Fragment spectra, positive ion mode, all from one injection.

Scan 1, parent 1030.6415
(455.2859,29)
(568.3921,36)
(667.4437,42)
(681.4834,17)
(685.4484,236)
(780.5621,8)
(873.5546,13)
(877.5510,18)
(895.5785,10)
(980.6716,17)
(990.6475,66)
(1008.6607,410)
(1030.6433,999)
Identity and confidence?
Tentative composition C51H89N7NaO13+. This ion alone may not settle the call. RT = 566 s

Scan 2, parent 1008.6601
(395.2594,17)
(437.2942,18)
(455.2859,72)
(551.5036,16)
(568.3921,87) <C25H54N5O9+>
(667.4437,102)
(681.4834,41)
(685.4484,574)
(778.4979,16)
(780.5621,20)
(849.5739,16)
(873.5546,31)
(877.5510,45) <C46H77N4O12+ loss of C5H13N3O>
(895.5785,23)
(909.5955,82)
(980.6716,41)
(990.6475,162) <C51H88N7O12+ loss of H2O>
(1008.6607,999) <precursor>
What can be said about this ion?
C51H90N7O13+; most likely C51H89N7O13 as [M+H]+. No structure assigned. Class: Peptidomimetics. Confidence 0.84. RT = 566 s.
Ranked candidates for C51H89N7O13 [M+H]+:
- Surfactin A, CC(C)CCCCCCCC1CC(=O)NC(CCC(=O)O)C(=O)NC(CC(C)C)C(=O)NC(CC(C)C)C(=O)NC(C(C)C)C(=O)NC(CC(=O)O)C(=O)NC(CC(C)C)C(=O)NC(CC(C)C)C(=O)O1 0.15
- CCC(C)CCCCCCC1CC(=O)NC(CCC(=O)O)C(=O)NC(CC(C)C)C(=O)NC(CC(C)C)C(=O)NC(C(C)C)C(=O)NC(CC(=O)O)C(=O)NC(CC(C)C)C(=O)NC(CC(C)C)C(=O)O1 0.05
- something else 0.80

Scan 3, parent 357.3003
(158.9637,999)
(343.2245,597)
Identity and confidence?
Tentative composition C21H41O4+. This scan alone may not settle the call. Some main peaks are unassigned, so the spectrum may be mixed. RT = 567 s

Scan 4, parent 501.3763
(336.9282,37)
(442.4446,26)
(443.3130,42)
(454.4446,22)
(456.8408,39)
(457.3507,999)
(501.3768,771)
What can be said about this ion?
Tentative composition C26H54NaO7+. Confidence 0.76. RT = 571 s.
Ranked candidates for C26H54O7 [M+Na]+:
- 3,6,9,12,15,18-Hexaoxadotriacontan-1-ol, CCCCCCCCCCCCCCOCCOCCOCCOCCOCCOCCO 0.43
- CCCCCCCCCCCCOCC(C)OCC(C)OCCOCCOCCOCCO 0.04
- something else 0.53

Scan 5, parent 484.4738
(228.2328,625) <C14H30NO+>
(283.2638,999) <C18H35O2+>
(463.3044,285)
(468.4529,218)
(484.4718,579) <precursor>
What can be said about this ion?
Tentative composition C30H62NO3+. Confidence 0.57. RT = 572 s

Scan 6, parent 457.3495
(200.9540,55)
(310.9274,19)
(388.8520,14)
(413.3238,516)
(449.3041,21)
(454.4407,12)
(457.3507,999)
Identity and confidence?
Tentative composition C24H50NaO6+. This scan alone may not settle the call. Confidence 0.90. RT = 573 s.
Ranked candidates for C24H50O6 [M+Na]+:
- CCCCCCCCCCCCCCOCCOCCOCCOCCOCCO 0.31
- CCCCCCCCCCCCOCC(C)OCC(C)OCCOCCOCCO 0.03
- something else 0.66

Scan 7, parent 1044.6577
(469.3247,14)
(554.3565,14)
(572.3644,9)
(582.4116,18)
(667.4394,29)
(671.4359,40)
(685.4495,427)
(695.4956,20)
(792.5193,13)
(892.5611,16)
(923.6109,27)
(994.6776,9)
(1004.6693,68) <C52H90N7O12+ loss of HNaO>
(1008.6650,22)
(1022.6773,395)
(1025.6821,10)
(1030.6427,51) <C51H89N7NaO13+ loss of CH2>
(1044.6583,999) <precursor>
Which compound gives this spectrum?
[M+Na]+ of C52H91N7O13; probably Surfactin B, CC(C)CCCCCCCCC1CC(=O)NC(CCC(=O)O)C(=O)NC(CC(C)C)C(=O)NC(CC(C)C)C(=O)NC(C(C)C)C(=O)NC(CC(=O)O)C(=O)NC(CC(C)C)C(=O)NC(CC(C)C)C(=O)O1 or a near isomer. Class: Peptidomimetics. Confidence 0.78. RT = 587 s

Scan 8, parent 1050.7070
(342.2037,19)
(511.3751,24)
(550.3578,20)
(586.3849,19) <C33H52N3O6+>
(610.4373,22) <C28H60N5O9+>
(699.4672,186)
(719.4946,19)
(723.5339,35)
(820.5514,33)
(821.5638,28)
(951.6423,98) <C49H87N6O12+ loss of C5H9NO>
(965.6521,32) <C50H89N6O12+ loss of C4H7NO>
(994.6776,29) <C51H92N7O12+ loss of C3H4O>
(1032.6921,49) <C54H94N7O12+ loss of H2O>
(1033.6973,48)
(1036.6888,44) <C53H94N7O13+ loss of CH2>
(1046.6661,242)
(1050.7069,999) <precursor>
What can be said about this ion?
Tentative composition C54H96N7O13+. Class: Peptidomimetics. Confidence 0.59. RT = 590 s

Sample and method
Organism or sample type: Bacillus
Acquired on: Waters Vion IMS QTof
Sample metadata: strain: Bacillus phylogenetic group B2; extract: ethyl acetate; material: fermentation broth supernatant; chromatography: Reversed phase; ACQUITY UPLC BEH C18 (50 x 2.1mm,1.7um)
Study: Metabolomics and Molecular Networking-Guided Screening of Bacillus-Derived Bioactive Compounds Against a Highly Lethal Vibrio Species
Accession: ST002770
